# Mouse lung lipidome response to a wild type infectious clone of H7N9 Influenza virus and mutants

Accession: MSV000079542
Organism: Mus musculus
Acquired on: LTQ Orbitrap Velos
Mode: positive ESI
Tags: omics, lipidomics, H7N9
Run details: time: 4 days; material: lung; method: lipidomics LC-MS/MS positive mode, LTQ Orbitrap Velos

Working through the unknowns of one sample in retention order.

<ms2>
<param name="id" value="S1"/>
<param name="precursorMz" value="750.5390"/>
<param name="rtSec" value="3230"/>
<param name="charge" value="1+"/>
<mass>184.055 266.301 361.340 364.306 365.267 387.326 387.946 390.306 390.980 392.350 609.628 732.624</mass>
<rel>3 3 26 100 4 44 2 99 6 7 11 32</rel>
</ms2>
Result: Ion formula C43H77NO7P+; adduct and structure open. This scan alone may not settle the call.

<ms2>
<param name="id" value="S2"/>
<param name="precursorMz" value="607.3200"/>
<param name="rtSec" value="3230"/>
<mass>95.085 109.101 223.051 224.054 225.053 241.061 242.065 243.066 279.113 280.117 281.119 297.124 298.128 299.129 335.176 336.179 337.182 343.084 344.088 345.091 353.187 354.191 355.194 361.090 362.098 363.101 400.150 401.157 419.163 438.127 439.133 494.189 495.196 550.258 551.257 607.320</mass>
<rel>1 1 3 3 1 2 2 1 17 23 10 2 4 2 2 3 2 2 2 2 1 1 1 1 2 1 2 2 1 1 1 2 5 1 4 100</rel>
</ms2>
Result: Ion formula probably C33H51O6P2+. The selected precursor is its M+2 isotope peak.

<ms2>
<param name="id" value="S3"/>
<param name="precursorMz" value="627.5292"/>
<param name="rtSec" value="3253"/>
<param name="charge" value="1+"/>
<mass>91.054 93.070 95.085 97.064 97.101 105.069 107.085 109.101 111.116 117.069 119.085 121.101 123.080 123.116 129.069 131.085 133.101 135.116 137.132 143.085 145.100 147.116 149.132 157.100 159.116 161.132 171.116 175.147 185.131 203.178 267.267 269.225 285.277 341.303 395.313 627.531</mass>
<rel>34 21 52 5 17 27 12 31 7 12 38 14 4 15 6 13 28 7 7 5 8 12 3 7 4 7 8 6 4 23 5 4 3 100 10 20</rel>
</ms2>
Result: Ion formula probably C41H71O4+.
Assigned peaks: 627.531 C41H71O4+ (precursor); 395.313 C24H43O4+; 341.303 C21H41O3+; 267.267 C18H35O+; 203.178 C15H23+; 185.131 C14H17+; 175.147 C13H19+; 171.116 C13H15+; 161.132 C12H17+; 159.116 C12H15+; 157.100 C12H13+; 147.116 C11H15+; 145.100 C11H13+; 143.085 C11H11+; 137.132 C10H17+; 135.116 C10H15+; 133.101 C10H13+; 131.085 C10H11+; 129.069 C10H9+; 123.116 C9H15+; 121.101 C9H13+; 119.085 C9H11+; 117.069 C9H9+; 111.116 C8H15+; 109.101 C8H13+; 107.085 C8H11+; 105.069 C8H9+; 97.101 C7H13+; 97.064 C6H9O+; 95.085 C7H11+; 93.070 C7H9+; 91.054 C7H7+

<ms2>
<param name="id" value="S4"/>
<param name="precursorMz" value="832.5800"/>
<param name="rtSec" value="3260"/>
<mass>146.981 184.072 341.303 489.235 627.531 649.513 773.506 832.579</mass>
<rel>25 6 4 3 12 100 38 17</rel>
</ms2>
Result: C46H84NNaO8P+; most likely C46H84NO8P as [M+Na]+. No structure assigned. Class: Glycerophospholipids. Estimated probability 0.79.
Assigned peaks: 832.579 C46H84NNaO8P+ (precursor); 773.506 C43H75NaO8P+ (C3H9N lost); 146.981 C2H5NaO4P+

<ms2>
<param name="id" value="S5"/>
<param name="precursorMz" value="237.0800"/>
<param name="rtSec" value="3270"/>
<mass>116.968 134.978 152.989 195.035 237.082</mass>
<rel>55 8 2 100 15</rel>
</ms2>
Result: Reads as calcium adduct ion (CaC8H21O3S+). Estimated probability 0.93.

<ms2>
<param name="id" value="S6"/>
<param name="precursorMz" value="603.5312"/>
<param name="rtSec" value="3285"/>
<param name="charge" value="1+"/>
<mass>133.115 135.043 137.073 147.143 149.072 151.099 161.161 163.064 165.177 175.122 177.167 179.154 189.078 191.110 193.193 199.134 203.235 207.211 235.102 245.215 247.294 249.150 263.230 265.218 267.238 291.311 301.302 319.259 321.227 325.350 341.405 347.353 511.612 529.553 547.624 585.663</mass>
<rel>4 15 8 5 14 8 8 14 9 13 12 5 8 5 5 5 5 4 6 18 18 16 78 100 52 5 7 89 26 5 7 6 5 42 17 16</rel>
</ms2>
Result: Ion formula probably C39H71O4+. Some main peaks are unassigned, so the spectrum may be mixed.

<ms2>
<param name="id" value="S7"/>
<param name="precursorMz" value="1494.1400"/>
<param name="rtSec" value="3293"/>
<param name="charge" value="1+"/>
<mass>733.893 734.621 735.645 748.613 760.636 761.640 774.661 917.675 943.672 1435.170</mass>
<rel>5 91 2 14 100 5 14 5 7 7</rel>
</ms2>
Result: Ion formula probably C80H164N2NaO16P2+. This ion alone may not settle the call. Some main peaks are unassigned, so the spectrum may be mixed.

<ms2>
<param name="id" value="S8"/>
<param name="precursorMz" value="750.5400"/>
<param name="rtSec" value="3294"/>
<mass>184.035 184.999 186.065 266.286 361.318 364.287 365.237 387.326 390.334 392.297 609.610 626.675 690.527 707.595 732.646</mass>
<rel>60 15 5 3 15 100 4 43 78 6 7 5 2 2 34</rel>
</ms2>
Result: Ion formula probably C43H77NO7P+. This scan alone may not settle the call. Estimated probability 0.69.
Assigned peaks: 390.334 C25H44NO2+; 387.326 C26H43O2+; 184.999 C7H6O4P+; 184.035 C4H11NO5P+

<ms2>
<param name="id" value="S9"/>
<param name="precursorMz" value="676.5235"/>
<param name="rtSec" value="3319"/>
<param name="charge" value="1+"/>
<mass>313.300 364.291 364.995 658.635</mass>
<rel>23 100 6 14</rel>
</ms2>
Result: Ion formula C37H75NO7P+; adduct and structure open. This scan alone may not settle the call.

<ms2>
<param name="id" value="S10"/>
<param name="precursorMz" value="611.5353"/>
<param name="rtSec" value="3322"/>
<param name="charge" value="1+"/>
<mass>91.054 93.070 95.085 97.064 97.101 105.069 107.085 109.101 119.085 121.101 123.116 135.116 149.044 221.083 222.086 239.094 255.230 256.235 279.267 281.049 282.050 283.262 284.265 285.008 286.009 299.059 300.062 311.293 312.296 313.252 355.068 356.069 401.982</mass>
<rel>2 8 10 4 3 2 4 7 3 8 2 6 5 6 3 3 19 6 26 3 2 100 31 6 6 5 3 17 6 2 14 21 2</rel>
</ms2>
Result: Low-mass fragments fit 149.044 C5H9O5+, 135.116 C10H15+, 121.101 C9H13+, 109.101 C8H13+, 95.085 C7H11+, 93.070 C7H9+.

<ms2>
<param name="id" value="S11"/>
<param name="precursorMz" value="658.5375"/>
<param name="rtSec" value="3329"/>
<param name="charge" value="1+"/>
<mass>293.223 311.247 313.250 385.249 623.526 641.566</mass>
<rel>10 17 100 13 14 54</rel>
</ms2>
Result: Ion formula probably C41H72NO5+.
Assigned peaks: 623.526 C41H69NO3+•; 313.250 C22H33O+

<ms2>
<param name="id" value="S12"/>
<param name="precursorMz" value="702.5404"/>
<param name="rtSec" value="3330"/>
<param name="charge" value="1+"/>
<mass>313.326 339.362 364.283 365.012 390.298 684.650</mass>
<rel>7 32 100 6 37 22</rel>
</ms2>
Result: Ion formula C39H77NO7P+; adduct and structure open. Class: Glycerophospholipids. This scan alone may not settle the call. Estimated probability 0.96.
Assigned peaks: 364.283 C22H38NO3+; 339.362 C23H47O+

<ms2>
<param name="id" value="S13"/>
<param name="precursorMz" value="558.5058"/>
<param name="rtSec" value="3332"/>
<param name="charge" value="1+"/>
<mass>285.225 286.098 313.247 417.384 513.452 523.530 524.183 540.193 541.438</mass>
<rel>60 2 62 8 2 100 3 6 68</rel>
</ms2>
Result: Ion formula probably C33H68NO5+. This scan alone may not settle the call. Some main peaks are unassigned, so the spectrum may be mixed.

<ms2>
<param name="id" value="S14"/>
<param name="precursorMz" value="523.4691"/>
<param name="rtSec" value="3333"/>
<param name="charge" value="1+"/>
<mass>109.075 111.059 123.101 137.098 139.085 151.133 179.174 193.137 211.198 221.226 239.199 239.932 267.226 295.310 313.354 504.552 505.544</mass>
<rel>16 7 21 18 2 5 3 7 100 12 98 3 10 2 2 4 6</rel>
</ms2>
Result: Ion formula C33H63O4+; adduct and structure open. This scan alone may not settle the call.

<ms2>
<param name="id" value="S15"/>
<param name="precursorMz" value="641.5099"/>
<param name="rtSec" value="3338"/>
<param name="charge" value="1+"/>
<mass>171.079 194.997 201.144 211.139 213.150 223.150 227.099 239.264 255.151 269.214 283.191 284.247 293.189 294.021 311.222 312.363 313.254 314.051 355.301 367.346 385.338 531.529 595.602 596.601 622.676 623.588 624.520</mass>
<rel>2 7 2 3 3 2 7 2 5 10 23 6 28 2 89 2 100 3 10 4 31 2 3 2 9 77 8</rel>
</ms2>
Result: Ion formula C41H69O5+; adduct and structure open. This scan alone may not settle the call.

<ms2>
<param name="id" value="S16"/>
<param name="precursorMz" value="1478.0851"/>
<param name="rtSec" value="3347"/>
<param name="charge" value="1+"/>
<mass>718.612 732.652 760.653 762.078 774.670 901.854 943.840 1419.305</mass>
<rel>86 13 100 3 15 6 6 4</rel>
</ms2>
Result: Ion formula probably C82H156N2NaO14P2+. This ion alone may not settle the call. Some main peaks are unassigned, so the spectrum may be mixed.
